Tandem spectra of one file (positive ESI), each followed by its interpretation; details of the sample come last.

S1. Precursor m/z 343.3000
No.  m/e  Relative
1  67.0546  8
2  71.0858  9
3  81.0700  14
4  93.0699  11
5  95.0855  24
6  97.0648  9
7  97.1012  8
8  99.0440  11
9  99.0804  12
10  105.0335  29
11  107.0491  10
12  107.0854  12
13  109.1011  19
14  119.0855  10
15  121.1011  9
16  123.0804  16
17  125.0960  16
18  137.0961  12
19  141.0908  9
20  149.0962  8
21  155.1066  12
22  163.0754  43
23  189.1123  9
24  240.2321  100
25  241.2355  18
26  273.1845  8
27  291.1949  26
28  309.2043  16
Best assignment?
By mass alone: 119.0855 C9H11+, 109.1011 C8H13+, 107.0854 C8H11+, 97.1012 C7H13+, 95.0855 C7H11+, 93.0699 C7H9+, 81.0700 C6H9+, 71.0858 C5H11+, 67.0546 C5H7+. Retention time: 196 s.

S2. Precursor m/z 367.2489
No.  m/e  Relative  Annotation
1  57.0340  43  C3H5O+
2  67.0546  28  C5H7+
3  71.0495  24  C4H7O+
4  71.0858  34  C5H11+
5  81.0700  44  C6H9+
6  93.0699  44  C7H9+
7  95.0492  24  C6H7O+
8  95.0855  44  C7H11+
9  99.0440  100  C5H7O2+
10  99.0804  43  C6H11O+
11  107.0854  45  C8H11+
12  109.0648  27  C7H9O+
13  109.1012  27  C8H13+
14  119.0856  28  C9H11+
15  121.1013  27
16  123.0804  31
17  125.0960  34
18  133.1012  30  C10H13+
19  135.0804  24  C9H11O+
20  137.0962  24  C9H13O+
21  149.0962  27  C10H13O+
22  151.1116  36  C10H15O+
23  161.0960  27  C11H13O+
24  163.1117  31  C11H15O+
25  165.0911  30  C10H13O2+
26  177.1273  34  C12H17O+
27  183.1016  26  C10H15O3+
28  275.2001  67  C18H27O2+
What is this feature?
The ion is C21H35O5+. A better scan would help confirm this. (p = 0.95). Retention time: 197 s.

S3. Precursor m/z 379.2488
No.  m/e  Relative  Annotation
1  71.0495  22  C4H7O+
2  81.0701  37  C6H9+
3  85.0649  32  C5H9O+
4  93.0699  43  C7H9+
5  95.0855  56  C7H11+
6  99.0440  36  C5H7O2+
7  99.0804  27  C6H11O+
8  107.0855  46  C8H11+
9  109.0648  31  C7H9O+
10  109.1012  40  C8H13+
11  111.0804  25  C7H11O+
12  119.0856  29  C9H11+
13  121.1012  42
14  123.0804  29
15  125.0596  29  C7H9O2+
16  125.0961  84
17  127.0753  24  C7H11O2+
18  127.1119  25  C8H15O+
19  133.1011  28  C10H13+
20  137.0961  25  C9H13O+
21  147.1170  26  C11H15+
22  149.0961  25  C10H13O+
23  149.1327  23  C11H17+
24  153.0911  24  C9H13O2+
25  155.1066  38  C9H15O2+
26  183.1380  23  C11H19O2+
27  209.1172  100  C12H17O3+
28  379.2479  37  C22H35O5+ (precursor)
Identity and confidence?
Ion C22H35O5+, likely [M+H]+ of C22H34O5; structure open. (p = 0.83). Retention time: 197 s.

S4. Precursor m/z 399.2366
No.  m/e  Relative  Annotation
1  55.0547  25  C4H7+
2  67.0546  61  C5H7+
3  71.0495  20  C4H7O+
4  81.0700  29  C6H9+
5  83.0857  30  C6H11+
6  85.0649  22  C5H9O+
7  93.0699  26  C7H9+
8  95.0491  23  C6H7O+
9  95.0856  33  C7H11+
10  97.1012  58  C7H13+
11  99.0441  56  C5H7O2+
12  107.0855  35  C8H11+
13  109.1012  89  C8H13+
14  111.0805  18  C7H11O+
15  119.0856  23  C9H11+
16  123.0803  22
17  125.0961  83
18  133.1012  25  C10H13+
19  135.0803  20  C9H11O+
20  137.0963  20  C9H13O+
21  153.0911  18  C9H13O2+
22  155.1068  23  C9H15O2+
23  173.1173  19  C9H17O3+
24  189.1122  45  C9H17O4+
25  193.1221  30  C12H17O2+
26  227.1278  39  C12H19O4+
27  365.2329  19
28  399.2368  100  C21H35O7+ (precursor)
Annotation?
Ion formula probably C21H35O7+. A better scan would help confirm this. (p = 0.77). Retention time: 198 s.

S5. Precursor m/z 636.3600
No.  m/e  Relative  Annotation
1  55.0548  9  C4H7+
2  67.0546  9  C5H7+
3  79.0545  8  C6H7+
4  81.0700  16  C6H9+
5  83.0857  14  C6H11+
6  93.0699  9  C7H9+
7  95.0855  18  C7H11+
8  97.1012  36  C7H13+
9  107.0856  16  C8H11+
10  111.0806  8  C7H11O+
11  123.0805  30
12  125.0961  61
13  133.1009  8  C10H13+
14  135.0806  9  C9H11O+
15  151.0755  33  C9H11O2+
16  153.0912  10  C9H13O2+
17  171.1018  19  C9H15O3+
18  189.1120  46  C9H17O4+
19  213.1118  8  C11H17O4+
20  225.1121  11  C12H17O4+
21  227.1279  100  C12H19O4+
22  228.1312  12
23  245.1380  27  C12H21O5+
24  395.2072  8
25  397.2230  10  C21H33O7+
26  413.2174  31  C21H33O8+
27  415.2323  23  C21H35O8+
28  431.2282  11  C21H35O9+
What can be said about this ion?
Ion formula probably C30H54NO13+. Retention time: 198 s.

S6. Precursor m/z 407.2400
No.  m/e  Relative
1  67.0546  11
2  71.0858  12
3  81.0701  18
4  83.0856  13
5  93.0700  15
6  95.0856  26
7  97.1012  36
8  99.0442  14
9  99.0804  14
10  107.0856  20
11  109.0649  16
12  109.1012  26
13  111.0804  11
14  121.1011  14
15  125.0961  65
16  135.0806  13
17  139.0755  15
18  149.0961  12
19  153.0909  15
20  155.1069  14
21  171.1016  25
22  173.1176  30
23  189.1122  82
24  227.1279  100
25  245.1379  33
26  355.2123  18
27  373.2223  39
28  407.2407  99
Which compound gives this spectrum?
Formula candidates: C23H35O6+, score 0.24. By mass alone: 109.1012 C8H13+, 107.0856 C8H11+, 97.1012 C7H13+, 95.0856 C7H11+, 93.0700 C7H9+, 83.0856 C6H11+, 81.0701 C6H9+, 71.0858 C5H11+, 67.0546 C5H7+. Retention time: 198 s.

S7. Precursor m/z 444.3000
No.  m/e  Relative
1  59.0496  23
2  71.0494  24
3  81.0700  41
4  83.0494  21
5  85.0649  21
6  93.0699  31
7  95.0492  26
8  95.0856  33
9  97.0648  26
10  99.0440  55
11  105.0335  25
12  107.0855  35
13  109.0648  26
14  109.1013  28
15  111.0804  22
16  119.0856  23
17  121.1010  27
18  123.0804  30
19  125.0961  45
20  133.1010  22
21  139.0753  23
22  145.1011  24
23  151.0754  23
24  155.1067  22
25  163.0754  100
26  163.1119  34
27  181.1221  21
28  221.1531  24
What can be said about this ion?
By mass alone: 145.1011 C11H13+, 133.1010 C10H13+, 119.0856 C9H11+, 109.1013 C8H13+, 107.0855 C8H11+, 95.0856 C7H11+, 93.0699 C7H9+, 81.0700 C6H9+, 59.0496 C3H7O+. Retention time: 198 s.

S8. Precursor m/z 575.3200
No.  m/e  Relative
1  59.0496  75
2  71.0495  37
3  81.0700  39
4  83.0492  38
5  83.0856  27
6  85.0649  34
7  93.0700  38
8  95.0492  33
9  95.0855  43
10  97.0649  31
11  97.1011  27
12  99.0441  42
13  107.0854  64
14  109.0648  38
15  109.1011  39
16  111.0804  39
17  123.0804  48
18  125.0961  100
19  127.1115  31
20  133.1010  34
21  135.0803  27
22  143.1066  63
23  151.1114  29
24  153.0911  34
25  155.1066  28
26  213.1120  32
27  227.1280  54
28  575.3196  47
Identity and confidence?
Formula candidates: C32H47O9+, score 0.21. By mass alone: 133.1010 C10H13+, 109.1011 C8H13+, 107.0854 C8H11+, 97.1011 C7H13+, 95.0855 C7H11+, 93.0700 C7H9+, 83.0856 C6H11+, 81.0700 C6H9+, 71.0495 C4H7O+, 59.0496 C3H7O+. Retention time: 199 s.

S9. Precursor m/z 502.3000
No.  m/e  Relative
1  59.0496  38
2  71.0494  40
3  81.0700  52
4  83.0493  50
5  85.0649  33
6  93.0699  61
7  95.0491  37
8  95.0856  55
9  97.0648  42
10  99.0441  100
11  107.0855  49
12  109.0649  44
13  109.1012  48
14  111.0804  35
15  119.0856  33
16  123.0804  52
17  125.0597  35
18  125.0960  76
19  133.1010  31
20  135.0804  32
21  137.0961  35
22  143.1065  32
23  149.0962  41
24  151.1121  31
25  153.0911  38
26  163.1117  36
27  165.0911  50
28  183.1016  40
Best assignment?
Formula candidates: C25H44NO9+, score 0.37. By mass alone: 133.1010 C10H13+, 119.0856 C9H11+, 109.1012 C8H13+, 107.0855 C8H11+, 95.0856 C7H11+, 93.0699 C7H9+, 81.0700 C6H9+, 59.0496 C3H7O+. Retention time: 199 s.

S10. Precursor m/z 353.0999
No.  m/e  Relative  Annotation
1  71.0494  1  C4H7O+
2  71.0859  1  C5H11+
3  81.0700  3  C6H9+
4  85.0649  2  C5H9O+
5  93.0699  3  C7H9+
6  95.0490  1  C6H7O+
7  95.0856  3  C7H11+
8  99.0440  3  C5H7O2+
9  99.0805  2  C6H11O+
10  107.0855  2  C8H11+
11  109.0649  2  C7H9O+
12  109.1013  2  C8H13+
13  111.0806  2  C7H11O+
14  119.0854  2  C9H11+
15  121.1009  2
16  123.0804  3
17  125.0960  3
18  127.1117  1
19  133.1011  2  C10H13+
20  135.0803  1  C9H11O+
21  145.1013  1  C11H13+
22  149.0963  2  C10H13O+
23  151.1115  1  C10H15O+
24  163.1117  2  C11H15O+
25  165.0912  2  C10H13O2+
26  183.1019  2  C10H15O3+
27  335.2211  2
28  353.0997  100  C18H18NaO6+ (precursor)
What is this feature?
Ion C18H18NaO6+, likely [M+Na]+ of C18H18O6; structure open. A better scan would help confirm this. (p = 0.72). Retention time: 199 s.

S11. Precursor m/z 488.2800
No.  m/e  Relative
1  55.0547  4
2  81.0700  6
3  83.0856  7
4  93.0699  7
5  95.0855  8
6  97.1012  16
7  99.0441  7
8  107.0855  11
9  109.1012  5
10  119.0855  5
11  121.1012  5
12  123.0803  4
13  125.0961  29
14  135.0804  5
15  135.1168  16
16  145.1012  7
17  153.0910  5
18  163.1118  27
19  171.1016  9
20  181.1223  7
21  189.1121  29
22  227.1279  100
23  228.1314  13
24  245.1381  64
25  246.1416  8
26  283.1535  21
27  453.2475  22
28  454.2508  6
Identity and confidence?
By mass alone: 145.1012 C11H13+, 135.1168 C10H15+, 109.1012 C8H13+, 107.0855 C8H11+, 97.1012 C7H13+, 95.0855 C7H11+, 93.0699 C7H9+, 83.0856 C6H11+, 81.0700 C6H9+. Retention time: 199 s.

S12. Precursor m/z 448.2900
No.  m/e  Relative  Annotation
1  55.0547  9  C4H7+
2  67.0546  10  C5H7+
3  81.0700  24  C6H9+
4  83.0857  20  C6H11+
5  93.0699  13  C7H9+
6  97.1012  40  C7H13+
7  99.0441  10  C5H7O2+
8  107.0855  19  C8H11+
9  109.1013  10  C8H13+
10  111.0803  9  C7H11O+
11  123.1168  43  C9H15+
12  125.0961  71
13  133.0648  29  C9H9O+
14  133.1012  22  C10H13+
15  135.0804  10  C9H11O+
16  151.1118  10  C10H15O+
17  153.0911  9  C9H13O2+
18  171.1017  23  C9H15O3+
19  187.1328  37  C10H19O3+
20  189.1121  79  C9H17O4+
21  227.1279  96  C12H19O4+
22  228.1313  14
23  243.1225  30  C12H19O5+
24  243.1590  63  C13H23O4+
25  245.1382  100  C12H21O5+
26  246.1416  13
27  413.2537  51  C22H37O7+
28  414.2578  13
Identity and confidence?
Ion formula probably C22H42NO8+. Retention time: 200 s.

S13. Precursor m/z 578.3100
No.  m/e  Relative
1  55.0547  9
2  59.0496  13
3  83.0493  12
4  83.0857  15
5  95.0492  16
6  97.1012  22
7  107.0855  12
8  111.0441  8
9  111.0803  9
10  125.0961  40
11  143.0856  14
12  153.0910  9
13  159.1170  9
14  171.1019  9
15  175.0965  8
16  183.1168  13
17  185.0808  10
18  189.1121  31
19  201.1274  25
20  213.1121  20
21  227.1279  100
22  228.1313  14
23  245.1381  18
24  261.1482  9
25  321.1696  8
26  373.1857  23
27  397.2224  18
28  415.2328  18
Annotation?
Formula candidates: C27H49NO10P+, score 0.25. By mass alone: 159.1170 C12H15+, 143.0856 C11H11+, 107.0855 C8H11+, 97.1012 C7H13+, 83.0857 C6H11+, 59.0496 C3H7O+, 55.0547 C4H7+. Retention time: 200 s.

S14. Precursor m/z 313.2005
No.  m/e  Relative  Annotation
1  55.0547  21  C4H7+
2  67.0546  18  C5H7+
3  69.0338  8  C4H5O+
4  69.0702  10  C5H9+
5  71.0858  9  C5H11+
6  79.0544  11  C6H7+
7  81.0701  23  C6H9+
8  83.0857  29  C6H11+
9  93.0699  16  C7H9+
10  95.0855  21  C7H11+
11  97.1012  81  C7H13+
12  99.0804  11  C6H11O+
13  107.0855  26  C8H11+
14  109.1012  14  C8H13+
15  113.0961  11  C7H13O+
16  121.1012  15
17  123.0804  10
18  125.0961  100
19  126.0993  10
20  135.0804  11  C9H11O+
21  135.1168  9  C10H15+
22  143.1067  11  C8H15O2+
23  153.0910  15  C9H13O2+
24  171.1017  17  C9H15O3+
25  189.1121  76  C9H17O4+
26  190.1154  8
27  277.1797  12  C17H25O3+
28  277.2158  16
What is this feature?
Ion formula probably C17H29O5+. (p = 0.88). Retention time: 200 s.

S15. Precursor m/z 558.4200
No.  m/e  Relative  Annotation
1  59.0496  100  C3H7O+
2  71.0495  12  C4H7O+
3  81.0701  11  C6H9+
4  85.0649  9  C5H9O+
5  93.0700  10  C7H9+
6  95.0490  8  C6H7O+
7  95.0855  9  C7H11+
8  99.0441  15  C5H7O2+
9  99.0805  8  C6H11O+
10  107.0855  17  C8H11+
11  109.0647  10  C7H9O+
12  109.1011  11  C8H13+
13  111.0806  8  C7H11O+
14  117.0910  33  C6H13O2+
15  121.1012  8
16  123.0804  10
17  125.0961  29
18  127.1116  13  C8H15O+
19  133.1012  9  C10H13+
20  135.0805  8  C9H11O+
21  143.1067  19  C8H15O2+
22  149.0963  8  C10H13O+
23  151.1118  9  C10H15O+
24  153.0909  9  C9H13O2+
25  155.1066  9  C9H15O2+
26  163.1117  10  C11H15O+
27  175.1331  13  C9H19O3+
28  209.1536  9  C13H21O2+
Identity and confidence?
[M+NH4]+ of C27H56O10, probably PPG (9), CC(O)COC(C)COC(C)COC(C)COC(C)COC(C)COC(C)COC(C)COC(C)CO. Likely class: Organooxygen compounds. (p = 0.89). Retention time: 200 s.
Possible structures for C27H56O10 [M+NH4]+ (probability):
PPG (9), CC(O)COC(C)COC(C)COC(C)COC(C)COC(C)COC(C)COC(C)COC(C)CO (89%)
none of these (11%)

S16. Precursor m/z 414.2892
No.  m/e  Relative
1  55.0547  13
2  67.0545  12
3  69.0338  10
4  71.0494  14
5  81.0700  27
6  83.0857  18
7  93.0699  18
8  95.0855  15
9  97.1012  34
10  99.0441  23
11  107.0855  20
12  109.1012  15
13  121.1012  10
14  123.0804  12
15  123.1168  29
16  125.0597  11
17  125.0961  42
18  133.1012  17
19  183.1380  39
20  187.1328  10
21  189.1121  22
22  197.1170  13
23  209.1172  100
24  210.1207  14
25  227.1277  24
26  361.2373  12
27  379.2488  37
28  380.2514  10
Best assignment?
By mass alone: 133.1012 C10H13+, 123.1168 C9H15+, 109.1012 C8H13+, 107.0855 C8H11+, 97.1012 C7H13+, 95.0855 C7H11+, 93.0699 C7H9+, 83.0857 C6H11+, 81.0700 C6H9+, 67.0545 C5H7+, 55.0547 C4H7+. Retention time: 201 s.

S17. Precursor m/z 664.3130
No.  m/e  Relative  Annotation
1  67.0546  13  C5H7+
2  79.0544  18  C6H7+
3  83.0493  21  C5H7O+
4  91.0542  15  C7H7+
5  93.0700  12  C7H9+
6  95.0492  97  C6H7O+
7  97.1012  13  C7H13+
8  107.0855  18  C8H11+
9  117.0698  17  C9H9+
10  121.0648  11  C8H9O+
11  125.0961  20
12  129.0699  19  C10H9+
13  131.0855  17  C10H11+
14  141.0699  21  C11H9+
15  143.0860  24  C11H11+
16  145.1012  11  C11H13+
17  147.0805  14  C10H11O+
18  157.1012  16  C12H13+
19  167.0855  13  C13H11+
20  169.1013  85  C13H13+
21  181.1012  12  C14H13+
22  183.1167  14  C14H15+
23  185.1324  39  C14H17+
24  189.1120  16  C9H17O4+
25  209.1327  25  C16H17+
26  227.1445  100  C16H19O+
27  228.1483  15
28  287.1637  40  C18H23O3+
Identity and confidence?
Ion C30H50NO15+, likely [M+NH4]+ of C30H46O15; structure open. A better scan would help confirm this. (p = 0.72). Retention time: 201 s.

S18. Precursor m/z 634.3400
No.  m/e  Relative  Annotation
1  55.0547  8  C4H7+
2  67.0546  7  C5H7+
3  81.0701  7  C6H9+
4  83.0857  11  C6H11+
5  93.0699  11  C7H9+
6  97.1012  25  C7H13+
7  107.0855  12  C8H11+
8  111.0805  14  C7H11O+
9  125.0961  45
10  135.0802  6  C9H11O+
11  139.0753  54  C8H11O2+
12  149.0960  6  C10H13O+
13  153.0909  10  C9H13O2+
14  167.0703  31  C9H11O3+
15  171.1017  11  C9H15O3+
16  189.1120  36  C9H17O4+
17  213.1127  7  C11H17O4+
18  227.1278  100  C12H19O4+
19  228.1312  12
20  241.1075  6  C12H17O5+
21  245.1381  21  C12H21O5+
22  397.2225  11  C21H33O7+
23  411.2008  23  C21H31O8+
24  412.2035  6
25  415.2327  28  C21H35O8+
26  416.2352  7
27  429.2104  12  C21H33O9+
28  581.2938  6  C30H45O11+
Identity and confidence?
Ion formula probably C30H52NO13+. (p = 0.69). Retention time: 201 s.

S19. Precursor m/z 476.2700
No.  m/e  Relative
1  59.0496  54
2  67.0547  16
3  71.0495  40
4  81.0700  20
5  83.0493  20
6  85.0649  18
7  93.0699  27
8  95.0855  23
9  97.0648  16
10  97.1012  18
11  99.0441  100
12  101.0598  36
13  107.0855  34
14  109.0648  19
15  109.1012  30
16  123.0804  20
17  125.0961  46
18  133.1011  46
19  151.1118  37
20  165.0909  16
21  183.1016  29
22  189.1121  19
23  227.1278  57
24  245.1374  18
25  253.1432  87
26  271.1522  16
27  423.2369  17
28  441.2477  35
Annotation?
By mass alone: 133.1011 C10H13+, 109.1012 C8H13+, 107.0855 C8H11+, 97.1012 C7H13+, 95.0855 C7H11+, 93.0699 C7H9+, 81.0700 C6H9+, 71.0495 C4H7O+, 67.0547 C5H7+, 59.0496 C3H7O+. Retention time: 201 s.

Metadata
Sample origin: Homo sapiens
Mass spectrometer: Q Exactive
Sample metadata: extract: ethanol-water (9:1); time: day 3; material: arm skin swab; method: C18 reverse phase, positive ESI, Q Exactive
Keywords: SEED, untargeted metabolomics, fecal
MassIVE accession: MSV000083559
